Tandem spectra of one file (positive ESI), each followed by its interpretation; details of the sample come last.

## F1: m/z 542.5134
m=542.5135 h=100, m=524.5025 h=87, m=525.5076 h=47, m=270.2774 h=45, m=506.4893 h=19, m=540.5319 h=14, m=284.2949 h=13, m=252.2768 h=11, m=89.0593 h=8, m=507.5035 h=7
Ion C33H68NO4+, likely [M+H]+ of C33H67NO4; structure open. Confidence 0.73. Retention 12.8 min.
Peak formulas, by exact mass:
  270.2774 C17H36NO+
  284.2949 C18H38NO+
  506.4893 C33H64NO2+ (loss of 2 H2O)
  524.5025 C33H66NO3+ (loss of H2O)
  542.5135 C33H68NO4+ (precursor)

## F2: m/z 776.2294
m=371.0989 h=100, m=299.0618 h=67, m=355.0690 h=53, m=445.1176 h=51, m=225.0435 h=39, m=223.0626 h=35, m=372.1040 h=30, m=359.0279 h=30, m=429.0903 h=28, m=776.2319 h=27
Likely siloxane background ion. A better scan would help confirm this. Confidence 0.91. Retention 12.9 min.

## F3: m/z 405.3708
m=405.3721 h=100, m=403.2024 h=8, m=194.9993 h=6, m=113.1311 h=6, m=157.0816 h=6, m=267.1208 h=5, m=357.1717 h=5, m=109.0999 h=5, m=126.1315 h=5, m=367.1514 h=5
Formula: undetermined. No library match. Retention 12.9 min.

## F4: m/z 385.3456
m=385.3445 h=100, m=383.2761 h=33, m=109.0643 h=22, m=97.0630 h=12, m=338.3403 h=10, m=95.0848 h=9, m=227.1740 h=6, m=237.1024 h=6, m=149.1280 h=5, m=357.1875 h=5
Ion formula probably C27H45O+. Retention 13.1 min.

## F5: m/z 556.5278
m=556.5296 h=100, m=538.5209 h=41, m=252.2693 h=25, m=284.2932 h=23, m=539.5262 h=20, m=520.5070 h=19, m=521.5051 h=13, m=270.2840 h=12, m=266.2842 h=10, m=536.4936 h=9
Ion C34H70NO4+, likely [M+H]+ of C34H69NO4; structure open. Retention 13.1 min.

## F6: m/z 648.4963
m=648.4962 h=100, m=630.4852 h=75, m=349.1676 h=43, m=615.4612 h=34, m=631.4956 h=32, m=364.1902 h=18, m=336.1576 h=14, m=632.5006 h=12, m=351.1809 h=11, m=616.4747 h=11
Ion formula probably C42H66NO4+. Confidence 0.57. Retention 13.2 min.
Peak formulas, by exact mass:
  336.1576 C21H22NO3+
  349.1676 C22H23NO3+•
  351.1809 C22H25NO3+•
  364.1902 C23H26NO3+
  615.4612 C41H61NO3+•
  616.4747 C41H62NO3+ (loss of CH4O)
  630.4852 C42H64NO3+ (loss of H2O)
  631.4956 C42H65NO3+•
  648.4962 C42H66NO4+ (precursor)

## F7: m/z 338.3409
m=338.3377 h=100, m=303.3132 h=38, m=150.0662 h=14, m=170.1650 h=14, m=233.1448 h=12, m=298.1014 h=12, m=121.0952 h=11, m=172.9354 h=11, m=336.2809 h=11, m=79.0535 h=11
Ion formula probably C22H44NO+. A better scan would help confirm this. Retention 13.2 min.

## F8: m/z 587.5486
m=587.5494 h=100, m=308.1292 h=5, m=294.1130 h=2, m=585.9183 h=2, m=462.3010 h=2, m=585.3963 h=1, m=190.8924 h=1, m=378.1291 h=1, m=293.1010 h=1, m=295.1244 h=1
Composition C36H72N2NaO2+; not identified further. Another ion of the same compound would help confirm this. Retention 13.5 min.

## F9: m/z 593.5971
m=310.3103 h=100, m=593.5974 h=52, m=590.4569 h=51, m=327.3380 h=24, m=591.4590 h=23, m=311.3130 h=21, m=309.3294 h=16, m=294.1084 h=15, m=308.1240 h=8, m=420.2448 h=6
Ion C38H77N2O2+, likely [M+H]+ of C38H76N2O2; structure open. Retention 13.5 min.

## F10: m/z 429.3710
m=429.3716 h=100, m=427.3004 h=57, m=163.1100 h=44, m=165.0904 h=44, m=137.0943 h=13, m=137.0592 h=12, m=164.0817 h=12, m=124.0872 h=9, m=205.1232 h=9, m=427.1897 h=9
Composition C29H49O2+; not identified further. Retention 13.7 min.

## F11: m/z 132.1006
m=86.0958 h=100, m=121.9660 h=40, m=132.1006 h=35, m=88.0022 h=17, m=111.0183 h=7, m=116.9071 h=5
Ion C6H14NO2+, likely [M+H]+ of C6H13NO2; structure open. Class: Carboxylic acids and derivatives. Confidence 0.86. Retention 13.7 min.
Peak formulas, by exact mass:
  86.0958 C5H12N+ (loss of CH2O2)
  132.1006 C6H14NO2+ (precursor)
Structure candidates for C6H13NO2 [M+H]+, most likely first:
  14% Leucine, CC(C)CC(N)C(=O)O
  6% Isoleucine, CCC(C)C(N)C(=O)O
  80% something else

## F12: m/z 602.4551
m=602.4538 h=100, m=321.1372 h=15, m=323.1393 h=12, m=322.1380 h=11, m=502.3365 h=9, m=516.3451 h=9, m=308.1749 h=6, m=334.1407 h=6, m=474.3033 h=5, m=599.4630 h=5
Candidate ion formulas, none certain: C33H65NO6P+ (66% of fragment height). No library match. Retention 14.1 min.

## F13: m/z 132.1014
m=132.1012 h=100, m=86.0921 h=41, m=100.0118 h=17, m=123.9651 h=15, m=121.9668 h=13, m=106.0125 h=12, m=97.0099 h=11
Composition C6H14NO2+; not identified further. Retention 14.2 min.

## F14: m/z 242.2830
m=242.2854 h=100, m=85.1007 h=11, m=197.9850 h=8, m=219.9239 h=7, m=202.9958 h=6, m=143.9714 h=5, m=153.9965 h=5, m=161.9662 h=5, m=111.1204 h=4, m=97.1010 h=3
Composition C16H36N+; not identified further. Retention 14.3 min.

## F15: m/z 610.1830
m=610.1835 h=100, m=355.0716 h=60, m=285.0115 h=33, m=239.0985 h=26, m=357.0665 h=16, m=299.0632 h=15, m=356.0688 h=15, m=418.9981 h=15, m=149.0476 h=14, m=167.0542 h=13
Formula: undetermined. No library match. Retention 14.5 min.

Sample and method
Acquired on: maXis
Run type: pooled QC
Data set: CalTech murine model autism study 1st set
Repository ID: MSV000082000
